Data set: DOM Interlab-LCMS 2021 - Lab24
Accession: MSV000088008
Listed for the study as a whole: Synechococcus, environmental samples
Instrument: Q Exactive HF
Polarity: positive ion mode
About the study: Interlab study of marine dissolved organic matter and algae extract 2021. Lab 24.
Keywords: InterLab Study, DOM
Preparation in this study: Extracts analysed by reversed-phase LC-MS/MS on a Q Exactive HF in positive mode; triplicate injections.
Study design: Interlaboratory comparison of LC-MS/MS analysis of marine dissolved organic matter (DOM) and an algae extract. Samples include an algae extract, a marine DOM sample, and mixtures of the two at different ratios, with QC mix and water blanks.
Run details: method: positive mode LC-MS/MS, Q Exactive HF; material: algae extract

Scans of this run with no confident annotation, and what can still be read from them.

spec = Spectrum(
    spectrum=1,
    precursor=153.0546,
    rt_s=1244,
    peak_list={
    65.0387: (9, "C5H5+ (loss of C3H4O3)"),
    69.0700: (9, "C5H9+ (loss of C3O3)"),
    79.0542: (8, "C6H7+ (loss of C2H2O3)"),
    81.0699: (8, "C6H9+ (loss of C2O3)"),
    83.0492: (8, "C5H7O+ (loss of C3H2O2)"),
    93.0336: (12, "C6H5O+ (loss of C2H4O2)"),
    93.0700: 25,
    95.0491: (9, "C6H7O+ (loss of C2H2O2)"),
    95.0856: 13,
    97.0283: (10, "C5H5O2+ (loss of C3H4O)"),
    97.0650: (18, "C6H9O+ (loss of C2O2)"),
    107.0855: 33,
    109.0648: (7, "C7H9O+ (loss of CO2)"),
    109.1013: 27,
    111.0441: (100, "C6H7O2+ (loss of C2H2O)"),
    111.0805: 19,
    121.0284: (9, "C7H5O2+ (loss of CH4O)"),
    125.0598: (79, "C7H9O2+ (loss of CO)"),
    125.0962: 16,
    135.0805: 20,
    135.1168: 35,
    153.0546: (78, "C8H9O3+ (precursor)")
}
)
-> C8H9O3+; most likely C8H8O3 as [M+H]+. No structure assigned. (p = 0.74)

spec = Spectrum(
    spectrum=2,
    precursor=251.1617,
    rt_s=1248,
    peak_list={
    55.0545: (9, "C4H7+ (loss of C9H17NaO3)"),
    59.0494: (19, "C3H7O+ (loss of C10H17NaO2)"),
    67.0543: (24, "C5H7+ (loss of C8H17NaO3)"),
    69.0700: (21, "C5H9+ (loss of C8H15NaO3)"),
    79.0543: (17, "C6H7+ (loss of C7H17NaO3)"),
    81.0699: (36, "C6H9+ (loss of C7H15NaO3)"),
    93.0700: (34, "C7H9+ (loss of C6H15NaO3)"),
    95.0856: (43, "C7H11+ (loss of C6H13NaO3)"),
    97.1012: (10, "C7H13+ (loss of C6H11NaO3)"),
    107.0855: (35, "C8H11+ (loss of C5H13NaO3)"),
    109.1012: (39, "C8H13+ (loss of C5H11NaO3)"),
    121.1012: 62,
    123.1168: (27, "C9H15+ (loss of C4H9NaO3)"),
    125.0962: (20, "C8H13O+ (loss of C5H11NaO2)"),
    135.1169: (44, "C10H15+ (loss of C3H9NaO3)"),
    139.1118: (32, "C9H15O+ (loss of C4H9NaO2)"),
    149.1325: (18, "C11H17+ (loss of C2H7NaO3)"),
    159.1168: (10, "C12H15+ (loss of CH9NaO3)"),
    205.1951: 54,
    215.1797: 24,
    233.1898: 26,
    251.1620: (100, "C13H24NaO3+ (precursor)")
}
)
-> Ion formula probably C13H24NaO3+. This scan alone may not settle the call. (p = 0.84)

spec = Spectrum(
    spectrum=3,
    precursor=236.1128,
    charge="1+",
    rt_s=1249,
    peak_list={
    57.0338: (5, "C3H5O+ (loss of C6H13NO5)"),
    61.0879: 5,
    101.0596: (8, "C5H9O2+ (loss of C4H9NO4)"),
    106.1054: 5,
    107.0848: (5, "C8H11+ (loss of CH7NO6)"),
    159.0653: (100, "C7H11O4+ (loss of C2H7NO2)"),
    176.1433: 8,
    218.1519: 5,
    219.0471: 14
}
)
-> Likely triacetin, CC(=O)OCC(COC(C)=O)OC(C)=O (C9H14O6, [M+NH4]+). (p = 0.78).
Ranked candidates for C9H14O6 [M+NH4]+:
  triacetin, CC(=O)OCC(COC(C)=O)OC(C)=O, p=0.78
  1,1-diacetyloxypropan-2-yl acetate, CC(=O)OC(C)C(OC(C)=O)OC(C)=O, p=0.08
  none of these, p=0.14

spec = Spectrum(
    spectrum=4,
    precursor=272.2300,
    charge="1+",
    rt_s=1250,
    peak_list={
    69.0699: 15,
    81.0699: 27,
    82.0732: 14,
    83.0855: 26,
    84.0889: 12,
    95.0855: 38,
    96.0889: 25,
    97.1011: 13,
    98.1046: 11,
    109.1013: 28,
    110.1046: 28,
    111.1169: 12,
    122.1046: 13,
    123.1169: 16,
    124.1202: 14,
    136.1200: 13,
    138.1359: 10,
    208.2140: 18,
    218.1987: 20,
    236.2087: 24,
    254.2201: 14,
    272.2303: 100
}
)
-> Ion formula C16H31O3+; adduct and structure open. What was isolated is the M+1 isotope of that ion.

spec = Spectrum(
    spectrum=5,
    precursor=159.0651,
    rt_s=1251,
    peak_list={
    57.0338: (41, "C3H5O+ (loss of C4H6O3)"),
    67.0543: (8, "C5H7+ (loss of C2H4O4)"),
    69.0700: (9, "C5H9+ (loss of C2H2O4)"),
    71.0492: (18, "C4H7O+ (loss of C3H4O3)"),
    71.0856: (8, "C5H11+ (loss of C2O4)"),
    81.0699: (43, "C6H9+ (loss of CH2O4)"),
    89.0597: (12, "C4H9O2+ (loss of C3H2O2)"),
    95.0856: 69,
    99.0440: (13, "C5H7O2+ (loss of C2H4O2)"),
    99.0805: 32,
    101.0598: (9, "C5H9O2+ (loss of C2H2O2)"),
    103.0755: (10, "C5H11O2+ (loss of C2O2)"),
    113.0598: (10, "C6H9O2+ (loss of CH2O2)"),
    113.0961: 25,
    117.0547: (16, "C5H9O3+ (loss of C2H2O)"),
    117.0700: 18,
    123.0805: 19,
    123.1170: 10,
    127.0755: 13,
    131.0858: 36,
    141.0912: 40,
    159.0652: (100, "C7H11O4+ (precursor)")
}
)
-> Ion formula C7H11O4+; adduct and structure open. May be an in-source fragment. (p = 0.99)

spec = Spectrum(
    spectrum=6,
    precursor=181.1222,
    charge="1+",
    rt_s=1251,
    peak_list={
    81.0699: (3, "C6H9+ (loss of C5H8O2)"),
    83.0856: (1, "C6H11+ (loss of C5H6O2)"),
    89.0597: 1,
    93.0700: (3, "C7H9+ (loss of C4H8O2)"),
    95.0492: (1, "C6H7O+ (loss of C5H10O)"),
    95.0855: (3, "C7H11+ (loss of C4H6O2)"),
    97.0286: (2, "C5H5O2+ (loss of C6H12)"),
    105.0334: 2,
    107.0854: (7, "C8H11+ (loss of C3H6O2)"),
    119.0857: (2, "C9H11+ (loss of C2H6O2)"),
    121.1012: 9,
    123.0805: (12, "C8H11O+ (loss of C3H6O)"),
    125.0597: (4, "C7H9O2+ (loss of C4H8)"),
    135.0801: (2, "C9H11O+ (loss of C2H6O)"),
    135.1169: (12, "C10H15+ (loss of CH2O2)"),
    139.0754: (3, "C8H11O2+ (loss of C3H6)"),
    145.1013: (3, "C11H13+ (loss of 2 H2O)"),
    163.0757: 2,
    163.1119: (14, "C11H15O+ (loss of H2O)"),
    163.1481: 3,
    164.1365: 2,
    181.1223: (100, "C11H17O2+ (precursor)")
}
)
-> [M+H]+ of C11H16O2; probably Dihydroactinidiolide, CC1(C)CCCC2(C)OC(=O)C=C12 or a near isomer. (p = 0.75).
Ranked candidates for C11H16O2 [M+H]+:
  Dihydroactinidiolide, CC1(C)CCCC2(C)OC(=O)C=C12, p=0.40
  none of these, p=0.60

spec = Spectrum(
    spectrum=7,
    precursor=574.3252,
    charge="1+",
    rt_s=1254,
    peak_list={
    57.0700: (6, "C4H9+"),
    68.0705: 6,
    71.0857: (11, "C5H11+"),
    95.0856: (12, "C7H11+"),
    157.0288: 7,
    168.8773: 7,
    239.2366: (20, "C16H31O+"),
    313.2737: (100, "C19H37O3+"),
    331.2838: (17, "C19H39O4+"),
    349.0903: 7,
    378.8960: 7
}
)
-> A weak lead: SQMG 16:0, C25H48O11S, [M+NH4]+. (p = 0.56)

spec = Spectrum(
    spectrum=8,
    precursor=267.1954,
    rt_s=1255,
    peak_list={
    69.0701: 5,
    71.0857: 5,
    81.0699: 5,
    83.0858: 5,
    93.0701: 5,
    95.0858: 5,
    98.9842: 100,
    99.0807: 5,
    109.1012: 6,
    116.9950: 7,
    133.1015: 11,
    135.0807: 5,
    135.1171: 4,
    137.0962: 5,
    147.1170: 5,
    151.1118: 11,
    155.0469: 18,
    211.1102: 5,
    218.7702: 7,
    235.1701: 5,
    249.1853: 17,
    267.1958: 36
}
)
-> Ion formula C16H27O3+; adduct and structure open. Some main peaks are unassigned, so the spectrum may be mixed.

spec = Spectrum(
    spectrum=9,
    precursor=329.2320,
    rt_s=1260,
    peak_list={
    67.0544: (19, "C5H7+"),
    81.0700: (30, "C6H9+"),
    83.0856: (13, "C6H11+"),
    93.0700: (9, "C7H9+"),
    95.0855: (45, "C7H11+"),
    97.1013: (12, "C7H13+"),
    98.9843: 43,
    107.0857: (21, "C8H11+"),
    109.1013: (21, "C8H13+"),
    121.1013: 24,
    123.1170: (18, "C9H15+"),
    135.1169: (26, "C10H15+ (loss of C8H18O5)"),
    139.0758: (11, "C8H11O2+ (loss of C10H22O3)"),
    174.9926: 12,
    201.1640: (13, "C15H21+ (loss of C3H12O5)"),
    219.1746: (14, "C15H23O+ (loss of C3H10O4)"),
    219.2107: (26, "C16H27+ (loss of C2H6O5)"),
    237.2212: (26, "C16H29O+ (loss of C2H4O4)"),
    251.2008: (100, "C16H27O2+ (loss of C2H6O3)"),
    279.2319: 32,
    311.2585: 29,
    329.2305: (13, "C18H33O5+ (precursor)")
}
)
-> Ion formula probably C18H33O5+. This scan alone may not settle the call. (p = 0.89)

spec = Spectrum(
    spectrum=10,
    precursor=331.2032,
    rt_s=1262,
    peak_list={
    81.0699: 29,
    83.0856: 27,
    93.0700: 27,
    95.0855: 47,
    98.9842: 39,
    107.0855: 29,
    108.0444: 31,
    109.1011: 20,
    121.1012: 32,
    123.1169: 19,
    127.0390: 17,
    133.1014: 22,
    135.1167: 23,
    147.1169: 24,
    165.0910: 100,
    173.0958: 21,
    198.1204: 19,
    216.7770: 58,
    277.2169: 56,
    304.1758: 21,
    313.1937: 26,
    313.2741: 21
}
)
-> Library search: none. No confident formula. Neutral losses: H2O to 313.1937. Small ions: 173.0958 C12H13O+, 147.1169 C11H15+, 135.1167 C10H15+, 133.1014 C10H13+, 127.0390 C6H7O3+, 123.1169 C9H15+, 109.1011 C8H13+, 108.0444 C6H6NO+, 107.0855 C8H11+, 95.0855 C7H11+, 93.0700 C7H9+, 83.0856 C6H11+, 81.0699 C6H9+.

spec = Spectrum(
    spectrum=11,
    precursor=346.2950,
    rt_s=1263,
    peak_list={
    81.0699: (5, "C6H9+"),
    95.0855: (11, "C7H11+"),
    99.0803: 4,
    109.1011: (11, "C8H13+"),
    123.1169: (5, "C9H15+"),
    135.1167: (5, "C10H15+"),
    139.0757: 3,
    153.0909: (7, "C9H13O2+ (loss of C10H27NO2)"),
    201.1636: 11,
    203.1793: 4,
    219.1746: 16,
    221.1901: 6,
    237.1843: 3,
    247.1690: 4,
    251.2006: (100, "C16H27O2+ (loss of C3H13NO2)"),
    253.2159: 4,
    265.1800: 9,
    279.1964: 4,
    279.2319: (10, "C18H31O2+ (loss of CH9NO2)"),
    297.2065: 16,
    311.2582: 4,
    329.2313: 4
}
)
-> C19H40NO4+; most likely C19H36O4 as [M+NH4]+. No structure assigned. (p = 0.81)

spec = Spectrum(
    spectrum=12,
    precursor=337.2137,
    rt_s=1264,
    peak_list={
    67.0543: (19, "C5H7+"),
    81.0699: (20, "C6H9+"),
    95.0856: (25, "C7H11+"),
    109.1013: (28, "C8H13+"),
    119.0856: (13, "C9H11+"),
    121.1013: 22,
    123.1169: (17, "C9H15+"),
    135.0806: (15, "C9H11O+"),
    135.1169: (16, "C10H15+"),
    139.0155: (24, "C3H8O4P+ (loss of C13H26O)"),
    149.0963: (14, "C10H13O+ (loss of C6H21O4P)"),
    149.1326: (14, "C11H17+ (loss of C5H17O5P)"),
    163.1117: (15, "C11H15O+ (loss of C5H19O4P)"),
    197.0575: (13, "C6H14O5P+ (loss of C10H20)"),
    215.1799: 20,
    216.9546: 13,
    233.1899: (23, "C16H25O+ (loss of H9O4P)"),
    251.2009: (32, "C16H27O2+ (loss of H7O3P)"),
    265.2160: 15,
    273.1851: 78,
    304.1703: 14,
    305.2111: 100
}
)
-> Ion formula probably C16H34O5P+. This ion alone may not settle the call. (p = 0.60)

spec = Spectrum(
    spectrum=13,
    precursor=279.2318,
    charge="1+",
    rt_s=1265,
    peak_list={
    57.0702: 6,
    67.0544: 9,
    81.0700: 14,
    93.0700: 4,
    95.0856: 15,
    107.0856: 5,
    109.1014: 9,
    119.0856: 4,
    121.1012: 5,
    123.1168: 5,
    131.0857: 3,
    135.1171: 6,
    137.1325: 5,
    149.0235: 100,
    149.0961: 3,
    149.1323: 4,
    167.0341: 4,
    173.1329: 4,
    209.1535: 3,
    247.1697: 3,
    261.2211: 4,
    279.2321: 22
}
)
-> Ion formula C18H31O2+; adduct and structure open. Some main peaks are unassigned, so the spectrum may be mixed.

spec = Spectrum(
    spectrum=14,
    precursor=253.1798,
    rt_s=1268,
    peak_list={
    69.0700: (38, "C5H9+ (loss of C10H16O3)"),
    81.0700: (31, "C6H9+ (loss of C9H16O3)"),
    83.0856: (31, "C6H11+ (loss of C9H14O3)"),
    95.0856: (41, "C7H11+ (loss of C8H14O3)"),
    97.1013: (27, "C7H13+ (loss of C8H12O3)"),
    109.1013: (26, "C8H13+ (loss of C7H12O3)"),
    111.1170: (19, "C8H15+ (loss of C7H10O3)"),
    119.0858: (21, "C9H11+ (loss of C6H14O3)"),
    121.1013: 18,
    123.1168: (30, "C9H15+ (loss of C6H10O3)"),
    129.0547: (35, "C6H9O3+ (loss of C9H16)"),
    133.1013: (26, "C10H13+ (loss of C5H12O3)"),
    135.1168: (24, "C10H15+ (loss of C5H10O3)"),
    147.1171: (38, "C11H15+ (loss of C4H10O3)"),
    153.0912: (26, "C9H13O2+ (loss of C6H12O)"),
    161.1326: (26, "C12H17+ (loss of C3H8O3)"),
    165.0911: (24, "C10H13O2+ (loss of C5H12O)"),
    165.1276: (28, "C11H17O+ (loss of C4H8O2)"),
    217.1953: 62,
    221.1538: (100, "C14H21O2+ (loss of CH4O)"),
    235.2059: 54,
    253.1800: (23, "C15H25O3+ (precursor)")
}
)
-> C15H25O3+; most likely C15H24O3 as [M+H]+. No structure assigned. (p = 0.85)

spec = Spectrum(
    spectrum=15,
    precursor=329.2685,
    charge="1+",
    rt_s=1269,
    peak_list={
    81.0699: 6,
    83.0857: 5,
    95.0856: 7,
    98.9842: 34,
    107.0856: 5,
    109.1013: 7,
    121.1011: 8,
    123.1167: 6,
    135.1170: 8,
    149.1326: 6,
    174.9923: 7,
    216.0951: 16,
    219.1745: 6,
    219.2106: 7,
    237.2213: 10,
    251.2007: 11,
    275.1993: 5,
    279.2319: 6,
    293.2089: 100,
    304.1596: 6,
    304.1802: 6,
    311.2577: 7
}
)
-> Ion formula probably C19H37O4+. Some main peaks are unassigned, so the spectrum may be mixed.
